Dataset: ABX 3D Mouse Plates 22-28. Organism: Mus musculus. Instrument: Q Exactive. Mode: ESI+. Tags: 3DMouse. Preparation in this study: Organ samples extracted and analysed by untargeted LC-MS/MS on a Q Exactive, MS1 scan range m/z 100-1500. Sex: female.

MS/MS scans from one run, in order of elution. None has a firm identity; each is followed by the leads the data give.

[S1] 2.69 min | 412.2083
- ++++ (> 50 %): 104.107 [C5H14NO+], 184.074 [C5H15NO4P+]
- +++ (20–50 %): 86.097 [C5H12N+]
- ++ (5–20 %): 60.081 [C3H10N+], 125.000 [C2H6O4P+], 412.210 [C17H35NO8P+ precursor]
- + (≤ 5 %): 71.073, 84.081, 136.062, 229.144
Annotation?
Tentatively the lipid LPC 9:1;O (C17H34NO8P, [M+H]+).

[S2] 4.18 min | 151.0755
- ++++ (> 50 %): 107.086 [C8H11+], 128.019
- +++ (20–50 %): 105.004, 105.070 [C8H9+]
- ++ (5–20 %): 67.055 [C5H7+], 82.014, 91.054 [C7H7+], 95.050 [C6H7O+], 95.086 [C7H11+], 100.024, 106.877, 109.065 [C7H9O+], 110.009, 110.072, 146.029, 146.974, 147.104, 151.075 [C9H11O2+ precursor]
- + (≤ 5 %): 51.960
What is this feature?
Composition C9H11O2+; not identified further. This scan alone may not settle the call.

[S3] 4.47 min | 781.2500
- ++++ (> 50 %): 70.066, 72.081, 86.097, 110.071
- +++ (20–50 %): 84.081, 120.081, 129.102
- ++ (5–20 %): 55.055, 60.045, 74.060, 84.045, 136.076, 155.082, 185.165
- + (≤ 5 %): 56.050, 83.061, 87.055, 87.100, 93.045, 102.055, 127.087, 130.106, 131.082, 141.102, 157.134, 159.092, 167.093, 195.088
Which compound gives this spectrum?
By mass alone: 155.082 C7H11N2O2+, 136.076 C8H10NO+, 129.102 C6H13N2O+, 120.081 C8H10N+, 110.071 C5H8N3+, 86.097 C5H12N+, 84.081 C5H10N+, 84.045 C4H6NO+, 74.060 C3H8NO+, 72.081 C4H10N+, 70.066 C4H8N+, 60.045 C2H6NO+, 55.055 C4H7+. No formula scored well. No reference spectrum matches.

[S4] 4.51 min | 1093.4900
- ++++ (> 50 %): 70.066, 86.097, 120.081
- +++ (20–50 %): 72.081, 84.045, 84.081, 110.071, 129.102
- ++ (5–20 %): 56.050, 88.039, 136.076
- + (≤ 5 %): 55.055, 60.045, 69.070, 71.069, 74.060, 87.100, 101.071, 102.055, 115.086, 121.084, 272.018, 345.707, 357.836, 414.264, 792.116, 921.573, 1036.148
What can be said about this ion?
By mass alone: 136.076 C8H10NO+, 129.102 C6H13N2O+, 120.081 C8H10N+, 110.071 C5H8N3+, 88.039 C3H6NO2+, 86.097 C5H12N+, 84.081 C5H10N+, 84.045 C4H6NO+, 72.081 C4H10N+, 70.066 C4H8N+, 56.050 C3H6N+. No formula scored well. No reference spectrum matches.

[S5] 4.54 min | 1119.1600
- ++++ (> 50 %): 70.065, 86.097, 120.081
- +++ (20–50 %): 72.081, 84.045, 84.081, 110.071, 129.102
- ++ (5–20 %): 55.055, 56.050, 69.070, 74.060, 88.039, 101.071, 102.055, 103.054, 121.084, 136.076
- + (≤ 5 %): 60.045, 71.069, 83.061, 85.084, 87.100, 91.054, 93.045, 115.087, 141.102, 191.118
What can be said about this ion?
By mass alone: 136.076 C8H10NO+, 129.102 C6H13N2O+, 120.081 C8H10N+, 110.071 C5H8N3+, 103.054 C8H7+, 102.055 C4H8NO2+, 101.071 C4H9N2O+, 88.039 C3H6NO2+, 86.097 C5H12N+, 84.081 C5H10N+, 84.045 C4H6NO+, 74.060 C3H8NO+, 72.081 C4H10N+, 70.065 C4H8N+, 69.070 C5H9+, 56.050 C3H6N+, 55.055 C4H7+. No formula scored well. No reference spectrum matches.

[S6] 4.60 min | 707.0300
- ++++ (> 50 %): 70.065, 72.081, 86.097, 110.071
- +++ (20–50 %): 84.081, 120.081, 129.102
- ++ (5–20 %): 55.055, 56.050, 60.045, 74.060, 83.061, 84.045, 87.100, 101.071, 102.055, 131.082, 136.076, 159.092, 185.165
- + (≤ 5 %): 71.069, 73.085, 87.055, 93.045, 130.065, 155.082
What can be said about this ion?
By mass alone: 159.092 C10H11N2+, 136.076 C8H10NO+, 131.082 C5H11N2O2+, 129.102 C6H13N2O+, 120.081 C8H10N+, 110.071 C5H8N3+, 102.055 C4H8NO2+, 101.071 C4H9N2O+, 86.097 C5H12N+, 84.081 C5H10N+, 84.045 C4H6NO+, 83.061 C4H7N2+, 74.060 C3H8NO+, 72.081 C4H10N+, 70.065 C4H8N+, 60.045 C2H6NO+, 56.050 C3H6N+, 55.055 C4H7+. No formula scored well. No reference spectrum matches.

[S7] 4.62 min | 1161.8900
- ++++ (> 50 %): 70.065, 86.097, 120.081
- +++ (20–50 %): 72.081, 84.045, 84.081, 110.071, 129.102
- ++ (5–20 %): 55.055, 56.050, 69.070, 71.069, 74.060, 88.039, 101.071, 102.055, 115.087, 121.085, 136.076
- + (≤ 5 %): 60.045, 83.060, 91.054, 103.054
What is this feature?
By mass alone: 136.076 C8H10NO+, 129.102 C6H13N2O+, 120.081 C8H10N+, 115.087 C5H11N2O+, 110.071 C5H8N3+, 102.055 C4H8NO2+, 101.071 C4H9N2O+, 88.039 C3H6NO2+, 86.097 C5H12N+, 84.081 C5H10N+, 84.045 C4H6NO+, 74.060 C3H8NO+, 72.081 C4H10N+, 70.065 C4H8N+, 69.070 C5H9+, 56.050 C3H6N+, 55.055 C4H7+. No formula scored well. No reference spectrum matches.

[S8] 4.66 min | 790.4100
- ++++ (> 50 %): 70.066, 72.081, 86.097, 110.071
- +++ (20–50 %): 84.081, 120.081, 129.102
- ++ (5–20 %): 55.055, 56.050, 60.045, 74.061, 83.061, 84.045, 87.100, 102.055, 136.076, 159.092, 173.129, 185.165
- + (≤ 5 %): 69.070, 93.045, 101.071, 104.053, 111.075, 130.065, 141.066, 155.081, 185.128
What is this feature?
By mass alone: 173.129 C8H17N2O2+, 159.092 C10H11N2+, 136.076 C8H10NO+, 129.102 C6H13N2O+, 120.081 C8H10N+, 110.071 C5H8N3+, 102.055 C4H8NO2+, 86.097 C5H12N+, 84.081 C5H10N+, 84.045 C4H6NO+, 83.061 C4H7N2+, 74.061 C3H8NO+, 72.081 C4H10N+, 70.066 C4H8N+, 60.045 C2H6NO+, 56.050 C3H6N+, 55.055 C4H7+. No formula scored well. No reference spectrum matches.

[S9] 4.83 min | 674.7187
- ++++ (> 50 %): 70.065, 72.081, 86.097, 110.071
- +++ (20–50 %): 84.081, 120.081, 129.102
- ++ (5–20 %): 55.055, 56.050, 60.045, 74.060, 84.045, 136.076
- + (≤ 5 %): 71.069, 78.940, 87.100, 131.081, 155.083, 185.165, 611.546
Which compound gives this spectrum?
By mass alone: 136.076 C8H10NO+, 120.081 C8H10N+, 86.097 C5H12N+, 84.081 C5H10N+, 84.045 C4H6NO+, 74.060 C3H8NO+, 72.081 C4H10N+, 70.065 C4H8N+, 60.045 C2H6NO+, 56.050 C3H6N+, 55.055 C4H7+. Formula candidates: C46H92NO+ 0.78. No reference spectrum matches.

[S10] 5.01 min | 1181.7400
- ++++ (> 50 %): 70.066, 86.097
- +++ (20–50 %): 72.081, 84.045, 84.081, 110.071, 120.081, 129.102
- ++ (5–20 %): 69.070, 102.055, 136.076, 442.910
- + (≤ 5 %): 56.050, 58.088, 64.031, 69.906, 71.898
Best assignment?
By mass alone: 136.076 C8H10NO+, 129.102 C6H13N2O+, 120.081 C8H10N+, 110.071 C5H8N3+, 102.055 C4H8NO2+, 86.097 C5H12N+, 84.081 C5H10N+, 84.045 C4H6NO+, 72.081 C4H10N+, 70.066 C4H8N+, 69.070 C5H9+. No formula scored well. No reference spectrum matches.

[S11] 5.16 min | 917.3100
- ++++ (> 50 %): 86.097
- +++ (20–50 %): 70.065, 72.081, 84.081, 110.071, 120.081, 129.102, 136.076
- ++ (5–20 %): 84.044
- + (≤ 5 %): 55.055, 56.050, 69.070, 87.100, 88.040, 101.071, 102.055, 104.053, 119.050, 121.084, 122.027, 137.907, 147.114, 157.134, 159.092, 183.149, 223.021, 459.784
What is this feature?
By mass alone: 136.076 C8H10NO+, 129.102 C6H13N2O+, 120.081 C8H10N+, 110.071 C5H8N3+, 86.097 C5H12N+, 84.081 C5H10N+, 84.044 C4H6NO+, 72.081 C4H10N+, 70.065 C4H8N+. No formula scored well. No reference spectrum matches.

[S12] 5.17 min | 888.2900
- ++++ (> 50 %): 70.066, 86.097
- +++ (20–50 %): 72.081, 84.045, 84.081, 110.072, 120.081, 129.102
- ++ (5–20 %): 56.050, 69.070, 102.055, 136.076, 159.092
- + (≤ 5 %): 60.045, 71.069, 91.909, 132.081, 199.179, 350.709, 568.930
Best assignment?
By mass alone: 159.092 C10H11N2+, 136.076 C8H10NO+, 129.102 C6H13N2O+, 120.081 C8H10N+, 110.072 C5H8N3+, 102.055 C4H8NO2+, 86.097 C5H12N+, 84.081 C5H10N+, 84.045 C4H6NO+, 72.081 C4H10N+, 70.066 C4H8N+, 69.070 C5H9+, 56.050 C3H6N+. No formula scored well. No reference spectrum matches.

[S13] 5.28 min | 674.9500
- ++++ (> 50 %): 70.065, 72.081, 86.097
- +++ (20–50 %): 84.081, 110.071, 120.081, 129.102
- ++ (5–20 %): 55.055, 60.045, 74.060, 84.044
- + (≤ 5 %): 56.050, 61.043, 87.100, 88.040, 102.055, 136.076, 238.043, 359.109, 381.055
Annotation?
By mass alone: 129.102 C6H13N2O+, 120.081 C8H10N+, 110.071 C5H8N3+, 86.097 C5H12N+, 84.081 C5H10N+, 84.044 C4H6NO+, 74.060 C3H8NO+, 72.081 C4H10N+, 70.065 C4H8N+, 60.045 C2H6NO+, 55.055 C4H7+. No formula scored well. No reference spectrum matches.

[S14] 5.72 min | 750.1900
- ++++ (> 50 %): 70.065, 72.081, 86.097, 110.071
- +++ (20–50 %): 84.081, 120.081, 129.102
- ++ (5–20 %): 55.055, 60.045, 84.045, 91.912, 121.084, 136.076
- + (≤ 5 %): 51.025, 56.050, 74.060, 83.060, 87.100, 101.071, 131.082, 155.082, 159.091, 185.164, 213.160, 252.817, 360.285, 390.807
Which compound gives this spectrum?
By mass alone: 136.076 C8H10NO+, 129.102 C6H13N2O+, 120.081 C8H10N+, 110.071 C5H8N3+, 86.097 C5H12N+, 84.081 C5H10N+, 84.045 C4H6NO+, 72.081 C4H10N+, 70.065 C4H8N+, 60.045 C2H6NO+, 55.055 C4H7+. No formula scored well. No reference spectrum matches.

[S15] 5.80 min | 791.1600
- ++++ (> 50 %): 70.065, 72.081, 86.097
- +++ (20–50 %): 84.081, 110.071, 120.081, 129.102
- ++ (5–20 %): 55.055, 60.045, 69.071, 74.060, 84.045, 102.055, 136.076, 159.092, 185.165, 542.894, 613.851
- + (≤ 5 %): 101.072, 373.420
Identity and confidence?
By mass alone: 159.092 C10H11N2+, 136.076 C8H10NO+, 129.102 C6H13N2O+, 120.081 C8H10N+, 110.071 C5H8N3+, 102.055 C4H8NO2+, 86.097 C5H12N+, 84.081 C5H10N+, 84.045 C4H6NO+, 74.060 C3H8NO+, 72.081 C4H10N+, 70.065 C4H8N+, 60.045 C2H6NO+, 55.055 C4H7+. No formula scored well. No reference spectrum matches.

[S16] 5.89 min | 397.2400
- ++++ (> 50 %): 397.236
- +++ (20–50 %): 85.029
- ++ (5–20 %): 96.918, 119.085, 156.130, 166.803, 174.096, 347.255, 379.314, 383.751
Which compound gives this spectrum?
By mass alone: 119.085 C9H11+, 85.029 C4H5O2+. No formula scored well. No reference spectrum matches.

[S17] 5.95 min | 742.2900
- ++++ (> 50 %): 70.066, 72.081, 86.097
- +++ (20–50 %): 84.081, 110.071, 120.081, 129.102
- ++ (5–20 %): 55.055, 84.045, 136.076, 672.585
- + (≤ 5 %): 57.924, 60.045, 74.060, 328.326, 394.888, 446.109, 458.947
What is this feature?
By mass alone: 136.076 C8H10NO+, 129.102 C6H13N2O+, 120.081 C8H10N+, 110.071 C5H8N3+, 86.097 C5H12N+, 84.081 C5H10N+, 84.045 C4H6NO+, 72.081 C4H10N+, 70.066 C4H8N+, 55.055 C4H7+. No formula scored well. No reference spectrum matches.

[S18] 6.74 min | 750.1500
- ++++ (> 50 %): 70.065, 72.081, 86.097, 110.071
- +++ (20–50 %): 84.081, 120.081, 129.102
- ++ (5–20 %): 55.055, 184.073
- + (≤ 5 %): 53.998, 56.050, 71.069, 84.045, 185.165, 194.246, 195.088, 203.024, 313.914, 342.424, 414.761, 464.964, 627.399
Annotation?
By mass alone: 129.102 C6H13N2O+, 120.081 C8H10N+, 110.071 C5H8N3+, 86.097 C5H12N+, 84.081 C5H10N+, 72.081 C4H10N+, 70.065 C4H8N+, 55.055 C4H7+. No formula scored well. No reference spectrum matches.

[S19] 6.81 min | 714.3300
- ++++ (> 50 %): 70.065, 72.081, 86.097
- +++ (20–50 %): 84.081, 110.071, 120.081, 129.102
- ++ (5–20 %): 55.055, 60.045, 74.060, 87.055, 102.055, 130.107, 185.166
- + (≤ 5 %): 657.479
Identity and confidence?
By mass alone: 120.081 C8H10N+, 110.071 C5H8N3+, 102.055 C4H8NO2+, 87.055 C3H7N2O+, 86.097 C5H12N+, 84.081 C5H10N+, 74.060 C3H8NO+, 72.081 C4H10N+, 70.065 C4H8N+, 60.045 C2H6NO+, 55.055 C4H7+. Formula candidates: C29H52N3O17+ 0.13. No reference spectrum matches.
